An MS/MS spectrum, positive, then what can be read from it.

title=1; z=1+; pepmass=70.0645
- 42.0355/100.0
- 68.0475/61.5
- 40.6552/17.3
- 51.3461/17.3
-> Composition C4H8N+; not identified further. A better scan would help confirm this. Some main peaks are unassigned, so the spectrum may be mixed. RT = 2.8 min Energy setting: 20.

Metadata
Organism: Homo sapiens
Mass spectrometer: Bruker TIMS tof MS
Preparation in this study: Urine centrifuged, passed through 10 kDa FASP membrane (filtrate and residue collected) or left untreated, water-diluted; reversed-phase C18 LC, Bruker timsTOF/QTOF, positive mode, auto-MS/MS.
Extract: FASP filtrate
Material: urine
Run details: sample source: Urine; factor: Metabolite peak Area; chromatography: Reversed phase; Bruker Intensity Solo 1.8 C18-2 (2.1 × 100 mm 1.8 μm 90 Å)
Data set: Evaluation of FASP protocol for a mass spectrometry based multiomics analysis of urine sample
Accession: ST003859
